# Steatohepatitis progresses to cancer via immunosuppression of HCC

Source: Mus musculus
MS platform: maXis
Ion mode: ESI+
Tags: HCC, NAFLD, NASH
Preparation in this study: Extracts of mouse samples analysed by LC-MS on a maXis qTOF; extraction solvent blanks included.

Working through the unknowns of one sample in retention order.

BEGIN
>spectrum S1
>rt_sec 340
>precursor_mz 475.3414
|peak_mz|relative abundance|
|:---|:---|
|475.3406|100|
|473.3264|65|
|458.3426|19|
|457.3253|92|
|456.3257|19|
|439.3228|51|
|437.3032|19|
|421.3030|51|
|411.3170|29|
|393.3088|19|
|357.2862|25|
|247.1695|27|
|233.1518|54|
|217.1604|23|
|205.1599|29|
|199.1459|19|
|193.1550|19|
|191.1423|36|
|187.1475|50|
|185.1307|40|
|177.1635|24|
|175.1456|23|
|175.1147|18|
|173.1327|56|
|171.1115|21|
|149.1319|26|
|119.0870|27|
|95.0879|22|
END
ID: Ion formula C29H47O5+; adduct and structure open.

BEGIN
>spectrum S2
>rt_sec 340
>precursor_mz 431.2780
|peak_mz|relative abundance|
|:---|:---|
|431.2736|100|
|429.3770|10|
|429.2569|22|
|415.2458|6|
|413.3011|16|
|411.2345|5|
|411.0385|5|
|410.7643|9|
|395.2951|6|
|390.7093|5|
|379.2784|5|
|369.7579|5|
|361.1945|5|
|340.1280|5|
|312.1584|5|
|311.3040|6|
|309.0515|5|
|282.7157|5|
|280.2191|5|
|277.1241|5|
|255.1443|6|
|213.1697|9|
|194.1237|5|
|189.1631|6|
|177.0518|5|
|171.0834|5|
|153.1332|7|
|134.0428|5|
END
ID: Best ion formula, uncertain: C24H40NaO5+. A better scan would help confirm this.

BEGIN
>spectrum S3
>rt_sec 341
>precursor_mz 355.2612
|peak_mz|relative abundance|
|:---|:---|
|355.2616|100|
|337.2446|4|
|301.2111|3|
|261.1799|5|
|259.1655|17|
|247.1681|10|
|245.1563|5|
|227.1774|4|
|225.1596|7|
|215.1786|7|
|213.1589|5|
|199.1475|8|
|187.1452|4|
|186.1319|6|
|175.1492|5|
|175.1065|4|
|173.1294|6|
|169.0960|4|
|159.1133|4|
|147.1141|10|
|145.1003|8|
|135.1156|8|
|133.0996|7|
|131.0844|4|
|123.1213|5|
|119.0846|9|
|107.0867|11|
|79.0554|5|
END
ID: Best ion formula, uncertain: C24H35O2+.

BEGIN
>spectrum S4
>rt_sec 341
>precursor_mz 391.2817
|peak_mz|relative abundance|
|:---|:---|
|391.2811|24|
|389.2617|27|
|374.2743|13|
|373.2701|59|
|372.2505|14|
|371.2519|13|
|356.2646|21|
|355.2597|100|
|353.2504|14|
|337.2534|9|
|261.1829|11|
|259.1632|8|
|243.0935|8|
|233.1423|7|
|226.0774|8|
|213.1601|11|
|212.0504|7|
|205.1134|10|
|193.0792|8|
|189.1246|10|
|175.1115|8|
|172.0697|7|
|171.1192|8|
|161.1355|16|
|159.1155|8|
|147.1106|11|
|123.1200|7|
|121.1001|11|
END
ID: Best ion formula, uncertain: C24H39O4+. Class: Steroids and steroid derivatives. Confidence 0.83.
Assigned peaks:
  391.2811 C24H39O4+ (precursor)
  373.2701 C24H37O3+ loss of H2O
  355.2597 C24H35O2+ loss of 2 H2O
  337.2534 C24H33O+ loss of 3 H2O
  261.1829 C17H25O2+
  175.1115 C12H15O+
  159.1155 C12H15+
  121.1001 C9H13+

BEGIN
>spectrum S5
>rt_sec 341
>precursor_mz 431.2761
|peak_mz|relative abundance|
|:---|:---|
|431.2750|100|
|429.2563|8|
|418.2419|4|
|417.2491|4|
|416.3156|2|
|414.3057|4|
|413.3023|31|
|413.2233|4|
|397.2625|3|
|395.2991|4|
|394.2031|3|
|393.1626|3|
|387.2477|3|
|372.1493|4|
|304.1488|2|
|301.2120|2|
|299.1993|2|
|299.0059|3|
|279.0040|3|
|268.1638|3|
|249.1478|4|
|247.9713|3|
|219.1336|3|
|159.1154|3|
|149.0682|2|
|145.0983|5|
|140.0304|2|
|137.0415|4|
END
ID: Ion formula C24H40NaO5+; adduct and structure open. A better scan would help confirm this.

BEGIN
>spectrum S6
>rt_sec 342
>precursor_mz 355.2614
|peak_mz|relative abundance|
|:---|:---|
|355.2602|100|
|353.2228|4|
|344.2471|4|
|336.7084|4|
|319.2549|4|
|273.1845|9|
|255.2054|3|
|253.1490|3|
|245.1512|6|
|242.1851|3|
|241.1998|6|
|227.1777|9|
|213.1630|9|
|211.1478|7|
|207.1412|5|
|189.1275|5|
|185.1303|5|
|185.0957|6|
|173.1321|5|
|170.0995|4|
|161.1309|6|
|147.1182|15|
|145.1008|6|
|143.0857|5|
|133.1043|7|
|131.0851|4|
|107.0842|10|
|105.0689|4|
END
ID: Best ion formula, uncertain: C24H35O2+. Class: Steroids and steroid derivatives. Confidence 0.76.
Assigned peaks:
  355.2602 C24H35O2+ (precursor)
  273.1845 C18H25O2+ loss of C6H10
  245.1512 C16H21O2+
  227.1777 C17H23+
  213.1630 C16H21+
  211.1478 C16H19+
  189.1275 C13H17O+
  185.1303 C14H17+
  185.0957 C13H13O+
  173.1321 C13H17+
  161.1309 C12H17+
  147.1182 C11H15+
  145.1008 C11H13+
  143.0857 C11H11+
  131.0851 C10H11+
  107.0842 C8H11+
  105.0689 C8H9+

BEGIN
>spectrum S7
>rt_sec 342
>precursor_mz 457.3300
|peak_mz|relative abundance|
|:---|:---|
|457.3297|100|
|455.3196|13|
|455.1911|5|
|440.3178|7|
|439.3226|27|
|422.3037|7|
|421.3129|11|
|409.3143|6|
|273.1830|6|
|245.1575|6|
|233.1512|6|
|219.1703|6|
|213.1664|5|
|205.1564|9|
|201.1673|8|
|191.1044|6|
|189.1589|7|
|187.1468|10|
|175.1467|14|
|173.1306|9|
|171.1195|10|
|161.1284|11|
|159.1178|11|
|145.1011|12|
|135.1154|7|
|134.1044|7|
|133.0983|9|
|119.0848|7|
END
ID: Ion formula C29H45O4+; adduct and structure open.

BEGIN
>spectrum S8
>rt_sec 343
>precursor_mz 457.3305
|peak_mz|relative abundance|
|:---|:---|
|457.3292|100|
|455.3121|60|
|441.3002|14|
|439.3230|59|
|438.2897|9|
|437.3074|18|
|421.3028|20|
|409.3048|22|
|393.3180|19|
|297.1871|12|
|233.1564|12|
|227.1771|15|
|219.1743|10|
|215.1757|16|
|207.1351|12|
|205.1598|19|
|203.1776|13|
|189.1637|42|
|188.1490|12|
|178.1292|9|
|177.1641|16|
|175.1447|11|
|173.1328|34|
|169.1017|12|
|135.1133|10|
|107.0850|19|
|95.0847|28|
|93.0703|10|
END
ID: Best ion formula, uncertain: C29H45O4+. Confidence 0.81.
Assigned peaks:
  457.3292 C29H45O4+ (precursor)
  441.3002 C28H41O4+ loss of CH4
  439.3230 C29H43O3+ loss of H2O
  393.3180 C28H41O+ loss of CH2O2 + H2O
  297.1871 C20H25O2+
  227.1771 C17H23+
  219.1743 C15H23O+
  205.1598 C14H21O+
  203.1776 C15H23+
  189.1637 C14H21+
  177.1641 C13H21+
  173.1328 C13H17+
  169.1017 C13H13+
  107.0850 C8H11+
  95.0847 C7H11+
  93.0703 C7H9+

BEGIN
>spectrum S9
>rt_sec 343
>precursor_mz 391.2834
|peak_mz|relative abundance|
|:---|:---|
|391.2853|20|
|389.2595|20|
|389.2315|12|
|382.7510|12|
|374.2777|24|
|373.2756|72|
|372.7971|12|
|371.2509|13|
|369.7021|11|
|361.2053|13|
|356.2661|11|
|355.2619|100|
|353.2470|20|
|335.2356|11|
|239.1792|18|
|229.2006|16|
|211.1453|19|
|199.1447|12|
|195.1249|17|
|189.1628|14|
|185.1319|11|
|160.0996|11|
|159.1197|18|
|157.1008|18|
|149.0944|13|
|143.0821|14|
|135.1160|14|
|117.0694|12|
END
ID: Ion formula C24H39O4+; adduct and structure open.

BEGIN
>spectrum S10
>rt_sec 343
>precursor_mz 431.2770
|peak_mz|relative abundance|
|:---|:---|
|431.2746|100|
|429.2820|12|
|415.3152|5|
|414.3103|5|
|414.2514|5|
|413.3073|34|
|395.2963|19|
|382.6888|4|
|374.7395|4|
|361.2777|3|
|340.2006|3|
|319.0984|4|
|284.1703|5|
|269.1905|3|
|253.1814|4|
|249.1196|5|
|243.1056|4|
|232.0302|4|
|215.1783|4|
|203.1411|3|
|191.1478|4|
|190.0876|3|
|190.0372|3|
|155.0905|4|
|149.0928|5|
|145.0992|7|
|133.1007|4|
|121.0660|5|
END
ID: Best ion formula, uncertain: C24H40NaO5+. A better scan would help confirm this.

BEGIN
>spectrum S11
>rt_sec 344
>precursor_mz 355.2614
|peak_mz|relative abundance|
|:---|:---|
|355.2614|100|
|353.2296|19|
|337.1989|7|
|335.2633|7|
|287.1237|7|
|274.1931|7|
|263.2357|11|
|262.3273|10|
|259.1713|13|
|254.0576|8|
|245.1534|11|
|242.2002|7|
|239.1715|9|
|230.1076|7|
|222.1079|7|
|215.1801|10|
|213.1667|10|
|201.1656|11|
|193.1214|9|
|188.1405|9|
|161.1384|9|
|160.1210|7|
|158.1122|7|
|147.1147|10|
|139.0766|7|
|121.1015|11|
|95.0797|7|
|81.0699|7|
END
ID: Ion formula C24H35O2+; adduct and structure open. A better scan would help confirm this.

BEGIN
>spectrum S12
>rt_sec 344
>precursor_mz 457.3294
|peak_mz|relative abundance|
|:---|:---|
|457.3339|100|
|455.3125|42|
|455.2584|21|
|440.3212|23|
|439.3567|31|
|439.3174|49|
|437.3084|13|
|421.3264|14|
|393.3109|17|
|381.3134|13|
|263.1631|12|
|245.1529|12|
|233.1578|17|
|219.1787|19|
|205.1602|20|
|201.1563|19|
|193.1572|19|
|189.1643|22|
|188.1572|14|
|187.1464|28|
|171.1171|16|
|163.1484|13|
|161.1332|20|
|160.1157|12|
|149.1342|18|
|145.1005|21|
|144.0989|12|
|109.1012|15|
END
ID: Best ion formula, uncertain: C29H45O4+.

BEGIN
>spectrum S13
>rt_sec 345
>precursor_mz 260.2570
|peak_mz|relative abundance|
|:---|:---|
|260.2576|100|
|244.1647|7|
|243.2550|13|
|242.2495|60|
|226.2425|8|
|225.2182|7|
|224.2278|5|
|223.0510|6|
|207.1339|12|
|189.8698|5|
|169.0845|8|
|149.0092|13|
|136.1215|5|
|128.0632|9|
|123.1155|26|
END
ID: Best ion formula, uncertain: C15H34NO2+. A better scan would help confirm this. Confidence 0.77.
Assigned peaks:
  260.2576 C15H34NO2+ (precursor)
  242.2495 C15H32NO+ loss of H2O
  123.1155 C9H15+

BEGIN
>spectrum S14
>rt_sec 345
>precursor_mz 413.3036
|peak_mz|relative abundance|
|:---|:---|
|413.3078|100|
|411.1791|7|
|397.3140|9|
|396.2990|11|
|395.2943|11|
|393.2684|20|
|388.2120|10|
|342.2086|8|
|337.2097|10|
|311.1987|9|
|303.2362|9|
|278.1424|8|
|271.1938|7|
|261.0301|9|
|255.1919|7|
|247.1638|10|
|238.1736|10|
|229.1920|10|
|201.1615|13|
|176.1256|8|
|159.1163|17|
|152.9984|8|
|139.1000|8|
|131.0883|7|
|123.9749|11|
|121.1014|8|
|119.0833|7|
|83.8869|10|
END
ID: Best ion formula, uncertain: C27H41O3+.

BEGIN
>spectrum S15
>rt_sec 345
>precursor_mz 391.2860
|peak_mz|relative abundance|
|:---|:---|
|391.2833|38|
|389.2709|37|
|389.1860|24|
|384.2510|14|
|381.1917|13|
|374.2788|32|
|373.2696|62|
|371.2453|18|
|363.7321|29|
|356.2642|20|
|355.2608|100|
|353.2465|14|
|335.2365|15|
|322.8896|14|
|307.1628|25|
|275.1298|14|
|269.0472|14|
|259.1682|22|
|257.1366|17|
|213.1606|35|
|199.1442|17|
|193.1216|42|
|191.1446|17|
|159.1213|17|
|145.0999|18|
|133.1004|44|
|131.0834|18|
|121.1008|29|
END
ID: Best ion formula, uncertain: C24H39O4+.
